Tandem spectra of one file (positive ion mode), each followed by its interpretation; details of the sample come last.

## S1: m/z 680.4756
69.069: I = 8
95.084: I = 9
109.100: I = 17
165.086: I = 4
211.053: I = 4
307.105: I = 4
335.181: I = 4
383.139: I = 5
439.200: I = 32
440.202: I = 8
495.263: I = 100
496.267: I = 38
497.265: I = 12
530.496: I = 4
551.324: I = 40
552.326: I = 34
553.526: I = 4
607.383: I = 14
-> [M+NH4]+ of C42H63O4P; a weak lead is Tris(2,4-di-tert-butylphenyl)phosphate, CC(C)(C)c1ccc(OP(=O)(Oc2ccc(C(C)(C)C)cc2C(C)(C)C)Oc2ccc(C(C)(C)C)cc2C(C)(C)C)c(C(C)(C)C)c1 or something close to it. It comes off at 39.4 min.
Peak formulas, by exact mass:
69.069 C5H9+
95.084 C7H11+
109.100 C8H13+
307.105 C16H20O4P+
383.139 C22H24O4P+
439.200 C26H32O4P+
495.263 C30H40O4P+
497.265 C29H40NO4P+•
551.324 C34H48O4P+
607.383 C38H56O4P+ loss of C4H11N
Chance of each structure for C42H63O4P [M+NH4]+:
0.13 Tris(2,4-di-tert-butylphenyl)phosphate, CC(C)(C)c1ccc(OP(=O)(Oc2ccc(C(C)(C)C)cc2C(C)(C)C)Oc2ccc(C(C)(C)C)cc2C(C)(C)C)c(C(C)(C)C)c1
0.03 tris(3,5-ditert-butylphenyl) phosphate, CC(C)(C)c1cc(OP(=O)(Oc2cc(C(C)(C)C)cc(C(C)(C)C)c2)Oc2cc(C(C)(C)C)cc(C(C)(C)C)c2)cc(C(C)(C)C)c1
0.84 other

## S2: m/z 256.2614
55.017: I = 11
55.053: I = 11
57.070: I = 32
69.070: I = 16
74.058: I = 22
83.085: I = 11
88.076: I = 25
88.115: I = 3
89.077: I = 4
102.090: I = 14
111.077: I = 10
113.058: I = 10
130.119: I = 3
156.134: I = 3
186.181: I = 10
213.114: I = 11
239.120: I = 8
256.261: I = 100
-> C16H34NO+; most likely C16H33NO as [M+H]+. No structure assigned. It comes off at 39.4 min.

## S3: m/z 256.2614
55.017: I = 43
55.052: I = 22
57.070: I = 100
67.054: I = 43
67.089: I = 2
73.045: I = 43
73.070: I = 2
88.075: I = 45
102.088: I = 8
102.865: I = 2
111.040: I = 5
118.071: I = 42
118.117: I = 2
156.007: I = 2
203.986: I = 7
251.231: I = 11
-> C16H34NO+; most likely C16H33NO as [M+H]+. No structure assigned. It comes off at 39.4 min.
Peak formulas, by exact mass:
55.017 C3H3O+
57.070 C4H9+
67.054 C5H7+
88.075 C4H10NO+

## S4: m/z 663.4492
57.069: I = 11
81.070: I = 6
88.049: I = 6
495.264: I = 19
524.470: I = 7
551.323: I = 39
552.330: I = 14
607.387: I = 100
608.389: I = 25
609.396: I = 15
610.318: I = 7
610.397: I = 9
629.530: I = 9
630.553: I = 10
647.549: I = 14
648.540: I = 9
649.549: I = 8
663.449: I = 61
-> C42H64O4P+; most likely C42H63O4P as [M+H]+. No structure assigned. Likely class: Organic phosphoric acids and derivatives. It comes off at 39.4 min.
Peak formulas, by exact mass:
57.069 C4H9+
495.264 C30H40O4P+
551.323 C34H48O4P+
552.330 C34H49O4P+•
607.387 C38H56O4P+ loss of C4H8
663.449 precursor
Chance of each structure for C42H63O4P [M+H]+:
0.31 Tris(2,4-di-tert-butylphenyl)phosphate, CC(C)(C)c1ccc(OP(=O)(Oc2ccc(C(C)(C)C)cc2C(C)(C)C)Oc2ccc(C(C)(C)C)cc2C(C)(C)C)c(C(C)(C)C)c1
0.69 other

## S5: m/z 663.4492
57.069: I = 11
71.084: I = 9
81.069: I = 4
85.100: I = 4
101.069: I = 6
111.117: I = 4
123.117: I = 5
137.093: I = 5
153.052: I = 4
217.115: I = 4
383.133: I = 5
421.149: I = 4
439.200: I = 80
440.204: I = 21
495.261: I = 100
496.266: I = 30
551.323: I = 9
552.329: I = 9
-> Likely Tris(2,4-di-tert-butylphenyl)phosphate, CC(C)(C)c1ccc(OP(=O)(Oc2ccc(C(C)(C)C)cc2C(C)(C)C)Oc2ccc(C(C)(C)C)cc2C(C)(C)C)c(C(C)(C)C)c1 or a close isomer (C42H63O4P, [M+H]+). It comes off at 39.4 min.
Peak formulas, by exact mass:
57.069 C4H9+
71.084 C5H11+
81.069 C6H9+
85.100 C6H13+
111.117 C8H15+
123.117 C9H15+
439.200 C26H32O4P+
495.261 C30H40O4P+
551.323 C34H48O4P+
Chance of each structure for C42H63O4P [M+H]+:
0.47 Tris(2,4-di-tert-butylphenyl)phosphate, CC(C)(C)c1ccc(OP(=O)(Oc2ccc(C(C)(C)C)cc2C(C)(C)C)Oc2ccc(C(C)(C)C)cc2C(C)(C)C)c(C(C)(C)C)c1
0.05 tris(3,4-ditert-butylphenyl) phosphate, CC(C)(C)c1ccc(OP(=O)(Oc2ccc(C(C)(C)C)c(C(C)(C)C)c2)Oc2ccc(C(C)(C)C)c(C(C)(C)C)c2)cc1C(C)(C)C
0.04 tris(3,5-ditert-butylphenyl) phosphate, CC(C)(C)c1cc(OP(=O)(Oc2cc(C(C)(C)C)cc(C(C)(C)C)c2)Oc2cc(C(C)(C)C)cc(C(C)(C)C)c2)cc(C(C)(C)C)c1
0.04 tris(2,3-ditert-butylphenyl) phosphate, CC(C)(C)c1cccc(OP(=O)(Oc2cccc(C(C)(C)C)c2C(C)(C)C)Oc2cccc(C(C)(C)C)c2C(C)(C)C)c1C(C)(C)C
0.40 other

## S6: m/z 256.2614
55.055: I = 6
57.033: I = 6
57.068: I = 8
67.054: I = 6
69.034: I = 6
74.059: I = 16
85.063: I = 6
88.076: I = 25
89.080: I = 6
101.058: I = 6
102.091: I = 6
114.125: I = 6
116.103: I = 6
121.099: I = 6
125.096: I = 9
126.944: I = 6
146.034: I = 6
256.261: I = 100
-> [M+H]+ of C16H33NO; a weak lead is Palmitamide, CCCCCCCCCCCCCCCC(N)=O or something close to it. This scan alone may not settle the call. It comes off at 39.5 min.
Peak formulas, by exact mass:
57.033 C3H5O+
67.054 C5H7+
74.059 C3H8NO+
85.063 C5H9O+
88.076 C4H10NO+
102.091 C5H12NO+
125.096 C8H13O+
256.261 precursor
Chance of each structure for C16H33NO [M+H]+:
0.39 Palmitamide, CCCCCCCCCCCCCCCC(N)=O
0.61 other

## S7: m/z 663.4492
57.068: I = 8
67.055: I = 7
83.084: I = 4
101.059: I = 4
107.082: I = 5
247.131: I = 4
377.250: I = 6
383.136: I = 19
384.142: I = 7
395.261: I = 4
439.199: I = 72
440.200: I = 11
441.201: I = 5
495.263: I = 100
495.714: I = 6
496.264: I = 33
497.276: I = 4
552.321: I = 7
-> C42H64O4P+; most likely C42H63O4P as [M+H]+. No structure assigned. It comes off at 39.5 min.
Peak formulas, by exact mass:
383.136 C22H24O4P+
439.199 C26H32O4P+
495.263 C30H40O4P+
497.276 C30H42O4P+
Chance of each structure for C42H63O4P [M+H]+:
0.19 Tris(2,4-di-tert-butylphenyl)phosphate, CC(C)(C)c1ccc(OP(=O)(Oc2ccc(C(C)(C)C)cc2C(C)(C)C)Oc2ccc(C(C)(C)C)cc2C(C)(C)C)c(C(C)(C)C)c1
0.04 tris(2,6-ditert-butylphenyl) phosphate, CC(C)(C)c1cccc(C(C)(C)C)c1OP(=O)(Oc1c(C(C)(C)C)cccc1C(C)(C)C)Oc1c(C(C)(C)C)cccc1C(C)(C)C
0.77 other

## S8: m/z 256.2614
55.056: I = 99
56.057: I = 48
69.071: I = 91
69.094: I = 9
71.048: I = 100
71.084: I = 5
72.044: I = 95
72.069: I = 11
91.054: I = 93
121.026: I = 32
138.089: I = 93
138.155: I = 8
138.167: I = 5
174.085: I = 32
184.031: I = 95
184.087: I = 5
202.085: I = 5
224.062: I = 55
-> C16H34NO+; most likely C16H33NO as [M+H]+. No structure assigned. Much of the strong signal is not assigned to this ion. It comes off at 39.5 min.

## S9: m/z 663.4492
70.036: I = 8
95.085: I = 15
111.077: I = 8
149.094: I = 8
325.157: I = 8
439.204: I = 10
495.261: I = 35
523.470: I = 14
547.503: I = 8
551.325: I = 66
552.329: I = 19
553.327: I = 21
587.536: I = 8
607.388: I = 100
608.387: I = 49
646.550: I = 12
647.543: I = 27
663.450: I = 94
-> C42H64O4P+; most likely C42H63O4P as [M+H]+. No structure assigned. It comes off at 39.5 min.
Peak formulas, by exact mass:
95.085 C7H11+
149.094 C10H13O+
325.157 C24H21O+
495.261 C30H40O4P+
551.325 C34H48O4P+
607.388 C38H56O4P+ loss of C4H8
663.450 precursor
Chance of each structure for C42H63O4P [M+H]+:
0.43 Tris(2,4-di-tert-butylphenyl)phosphate, CC(C)(C)c1ccc(OP(=O)(Oc2ccc(C(C)(C)C)cc2C(C)(C)C)Oc2ccc(C(C)(C)C)cc2C(C)(C)C)c(C(C)(C)C)c1
0.57 other

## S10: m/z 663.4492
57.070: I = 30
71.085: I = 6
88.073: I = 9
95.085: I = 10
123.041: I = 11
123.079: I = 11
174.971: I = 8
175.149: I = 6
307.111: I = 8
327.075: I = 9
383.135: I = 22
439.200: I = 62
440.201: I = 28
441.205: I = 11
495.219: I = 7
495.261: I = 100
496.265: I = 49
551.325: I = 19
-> Likely Tris(2,4-di-tert-butylphenyl)phosphate, CC(C)(C)c1ccc(OP(=O)(Oc2ccc(C(C)(C)C)cc2C(C)(C)C)Oc2ccc(C(C)(C)C)cc2C(C)(C)C)c(C(C)(C)C)c1 or a close isomer (C42H63O4P, [M+H]+). It comes off at 39.5 min.
Peak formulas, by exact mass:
57.070 C4H9+
71.085 C5H11+
95.085 C7H11+
123.079 C8H11O+
307.111 C23H15O+
327.075 C18H16O4P+
383.135 C22H24O4P+
439.200 C26H32O4P+
495.261 C30H40O4P+
551.325 C34H48O4P+
Chance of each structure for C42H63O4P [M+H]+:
0.50 Tris(2,4-di-tert-butylphenyl)phosphate, CC(C)(C)c1ccc(OP(=O)(Oc2ccc(C(C)(C)C)cc2C(C)(C)C)Oc2ccc(C(C)(C)C)cc2C(C)(C)C)c(C(C)(C)C)c1
0.04 tris(3,4-ditert-butylphenyl) phosphate, CC(C)(C)c1ccc(OP(=O)(Oc2ccc(C(C)(C)C)c(C(C)(C)C)c2)Oc2ccc(C(C)(C)C)c(C(C)(C)C)c2)cc1C(C)(C)C
0.04 tris(2,5-ditert-butylphenyl) phosphate, CC(C)(C)c1ccc(C(C)(C)C)c(OP(=O)(Oc2cc(C(C)(C)C)ccc2C(C)(C)C)Oc2cc(C(C)(C)C)ccc2C(C)(C)C)c1
0.03 tris(3,5-ditert-butylphenyl) phosphate, CC(C)(C)c1cc(OP(=O)(Oc2cc(C(C)(C)C)cc(C(C)(C)C)c2)Oc2cc(C(C)(C)C)cc(C(C)(C)C)c2)cc(C(C)(C)C)c1
0.03 tris(2,6-ditert-butylphenyl) phosphate, CC(C)(C)c1cccc(C(C)(C)C)c1OP(=O)(Oc1c(C(C)(C)C)cccc1C(C)(C)C)Oc1c(C(C)(C)C)cccc1C(C)(C)C
0.36 other

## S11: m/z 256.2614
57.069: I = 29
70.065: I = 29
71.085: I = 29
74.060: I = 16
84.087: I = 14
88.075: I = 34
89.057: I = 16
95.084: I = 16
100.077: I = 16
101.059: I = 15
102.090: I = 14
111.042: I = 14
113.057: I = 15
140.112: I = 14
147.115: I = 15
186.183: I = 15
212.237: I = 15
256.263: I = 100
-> C16H34NO+; most likely C16H33NO as [M+H]+. No structure assigned. It comes off at 39.6 min.
Peak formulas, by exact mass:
57.069 C4H9+
70.065 C4H8N+
71.085 C5H11+
74.060 C3H8NO+
88.075 C4H10NO+
95.084 C7H11+
102.090 C5H12NO+
186.183 C11H24NO+ loss of C5H10
256.263 precursor

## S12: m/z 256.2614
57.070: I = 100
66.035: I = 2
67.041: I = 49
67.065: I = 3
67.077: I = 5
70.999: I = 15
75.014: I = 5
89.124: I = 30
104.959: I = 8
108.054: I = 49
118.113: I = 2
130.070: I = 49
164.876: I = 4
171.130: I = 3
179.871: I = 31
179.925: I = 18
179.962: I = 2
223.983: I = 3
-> Best ion formula, uncertain: C16H34NO+. Much of the strong signal is not assigned to this ion. It comes off at 39.6 min.

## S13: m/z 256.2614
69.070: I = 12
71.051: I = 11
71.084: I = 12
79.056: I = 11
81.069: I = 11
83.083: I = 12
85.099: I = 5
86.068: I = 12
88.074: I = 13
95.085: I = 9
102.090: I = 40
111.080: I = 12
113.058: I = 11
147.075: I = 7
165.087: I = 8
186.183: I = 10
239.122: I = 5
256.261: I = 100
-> Composition C16H34NO+; not identified further. It comes off at 39.7 min.

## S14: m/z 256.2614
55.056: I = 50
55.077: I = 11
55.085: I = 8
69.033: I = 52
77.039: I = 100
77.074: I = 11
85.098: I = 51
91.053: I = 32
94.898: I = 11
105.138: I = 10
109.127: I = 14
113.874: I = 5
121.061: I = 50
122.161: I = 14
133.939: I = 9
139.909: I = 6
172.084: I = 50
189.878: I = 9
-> Best ion formula, uncertain: C16H34NO+. It comes off at 39.7 min.

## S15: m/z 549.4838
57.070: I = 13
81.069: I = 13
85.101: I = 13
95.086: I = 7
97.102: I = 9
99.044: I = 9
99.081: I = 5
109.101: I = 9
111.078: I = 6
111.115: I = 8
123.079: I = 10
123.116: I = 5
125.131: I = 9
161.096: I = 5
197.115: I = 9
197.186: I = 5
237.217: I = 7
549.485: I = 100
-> Best ion formula, uncertain: C35H65O4+. It comes off at 39.7 min.

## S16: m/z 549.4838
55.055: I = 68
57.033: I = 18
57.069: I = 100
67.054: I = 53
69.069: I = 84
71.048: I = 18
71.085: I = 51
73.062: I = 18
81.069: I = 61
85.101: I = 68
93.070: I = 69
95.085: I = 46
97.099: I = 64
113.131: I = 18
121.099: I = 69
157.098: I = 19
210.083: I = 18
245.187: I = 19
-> C35H65O4+; most likely C35H66O5 as [M+H-H2O]+. No structure assigned. Likely class: Glycerolipids. This scan alone may not settle the call. It comes off at 39.7 min.
Peak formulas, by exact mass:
57.033 C3H5O+
57.069 C4H9+
67.054 C5H7+
69.069 C5H9+
71.048 C4H7O+
71.085 C5H11+
81.069 C6H9+
85.101 C6H13+
93.070 C7H9+
95.085 C7H11+
113.131 C8H17+
121.099 C9H13+
245.187 C17H25O+

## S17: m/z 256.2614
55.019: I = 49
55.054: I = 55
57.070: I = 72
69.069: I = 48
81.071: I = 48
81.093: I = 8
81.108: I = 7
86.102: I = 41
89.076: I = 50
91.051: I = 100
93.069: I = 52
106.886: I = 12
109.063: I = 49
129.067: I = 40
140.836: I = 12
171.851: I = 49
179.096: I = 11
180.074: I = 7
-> Best ion formula, uncertain: C16H34NO+. Much of the strong signal is not assigned to this ion. It comes off at 39.7 min.

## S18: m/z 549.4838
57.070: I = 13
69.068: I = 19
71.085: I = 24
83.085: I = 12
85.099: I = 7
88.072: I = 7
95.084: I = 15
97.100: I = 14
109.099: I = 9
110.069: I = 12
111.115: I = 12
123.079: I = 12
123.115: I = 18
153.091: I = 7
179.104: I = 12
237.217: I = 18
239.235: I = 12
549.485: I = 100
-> Best ion formula, uncertain: C35H65O4+. It comes off at 39.8 min.
Peak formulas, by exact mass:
57.070 C4H9+
71.085 C5H11+
83.085 C6H11+
95.084 C7H11+
97.100 C7H13+
109.099 C8H13+
123.079 C8H11O+
123.115 C9H15+
179.104 C11H15O2+
239.235 C16H31O+
549.485 precursor

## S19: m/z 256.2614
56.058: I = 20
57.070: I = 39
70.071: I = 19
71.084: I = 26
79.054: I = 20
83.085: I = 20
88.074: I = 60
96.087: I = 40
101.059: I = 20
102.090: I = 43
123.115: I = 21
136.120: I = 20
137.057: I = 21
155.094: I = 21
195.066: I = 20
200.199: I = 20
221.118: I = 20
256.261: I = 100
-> C16H34NO+; most likely C16H33NO as [M+H]+. No structure assigned. It comes off at 39.8 min.

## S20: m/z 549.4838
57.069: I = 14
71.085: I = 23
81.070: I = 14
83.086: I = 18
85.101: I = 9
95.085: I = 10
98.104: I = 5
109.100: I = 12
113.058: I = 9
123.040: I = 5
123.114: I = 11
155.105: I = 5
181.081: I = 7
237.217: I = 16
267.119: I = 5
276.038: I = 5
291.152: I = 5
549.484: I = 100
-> Composition C35H65O4+; not identified further. This scan alone may not settle the call. It comes off at 39.9 min.

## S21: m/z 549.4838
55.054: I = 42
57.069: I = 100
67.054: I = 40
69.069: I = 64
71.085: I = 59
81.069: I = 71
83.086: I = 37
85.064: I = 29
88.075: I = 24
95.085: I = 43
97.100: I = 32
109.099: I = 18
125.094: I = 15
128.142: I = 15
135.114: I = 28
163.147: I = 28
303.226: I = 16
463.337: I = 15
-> By mass alone: 163.147 C12H19+, 128.142 C8H18N+, 97.100 C7H13+, 95.085 C7H11+, 88.075 C4H10NO+, 81.069 C6H9+, 71.085 C5H11+, 69.069 C5H9+, 67.054 C5H7+, 57.069 C4H9+, 55.054 C4H7+. Formula: undetermined. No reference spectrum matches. It comes off at 39.9 min.

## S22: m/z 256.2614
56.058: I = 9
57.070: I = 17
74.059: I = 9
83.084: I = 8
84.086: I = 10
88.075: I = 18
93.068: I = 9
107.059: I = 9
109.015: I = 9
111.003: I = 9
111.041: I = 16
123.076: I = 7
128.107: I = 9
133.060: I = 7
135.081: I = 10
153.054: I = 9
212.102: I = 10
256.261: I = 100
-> C16H34NO+; most likely C16H33NO as [M+H]+. No structure assigned. It comes off at 39.9 min.

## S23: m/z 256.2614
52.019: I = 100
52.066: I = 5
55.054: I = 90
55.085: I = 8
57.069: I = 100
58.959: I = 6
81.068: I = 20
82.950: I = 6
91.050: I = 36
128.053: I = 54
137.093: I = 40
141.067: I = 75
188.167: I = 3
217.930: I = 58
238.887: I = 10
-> Composition C16H34NO+; not identified further. Much of the strong signal is not assigned to this ion. It comes off at 39.9 min.

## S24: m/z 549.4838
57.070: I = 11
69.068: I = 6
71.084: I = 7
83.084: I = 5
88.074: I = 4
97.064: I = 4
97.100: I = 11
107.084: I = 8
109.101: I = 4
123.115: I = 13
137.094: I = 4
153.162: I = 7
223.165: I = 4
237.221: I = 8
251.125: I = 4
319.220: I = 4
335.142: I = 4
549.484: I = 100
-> Composition C35H65O4+; not identified further. This scan alone may not settle the call. It comes off at 40.0 min.

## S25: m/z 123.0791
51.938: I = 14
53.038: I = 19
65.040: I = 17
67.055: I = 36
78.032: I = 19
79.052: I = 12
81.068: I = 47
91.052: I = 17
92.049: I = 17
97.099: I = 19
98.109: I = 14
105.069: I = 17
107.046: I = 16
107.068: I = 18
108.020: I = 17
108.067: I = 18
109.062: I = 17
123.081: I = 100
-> Losses from the precursor: H2O to 105.069, CH4O to 91.052, C2H2O to 81.068. By mass alone: 105.069 C8H9+, 92.049 C6H6N+, 53.038 C4H5+. Formula: undetermined. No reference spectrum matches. It comes off at 40.0 min.

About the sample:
Organism or sample type: Brachypodium distachyon
MS platform: 6520 Quadrupole Time-of-Flight LC/MS
Study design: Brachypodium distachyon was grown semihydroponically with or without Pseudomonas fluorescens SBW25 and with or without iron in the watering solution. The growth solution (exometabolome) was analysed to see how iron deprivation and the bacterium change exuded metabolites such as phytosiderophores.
Material: plant growth solution
Strain: Bd21 and SBW25
Title: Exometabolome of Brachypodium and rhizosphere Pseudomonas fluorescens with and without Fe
Tags: Grass, Pseudomonas, Iron deficiency, Phytosiderophore
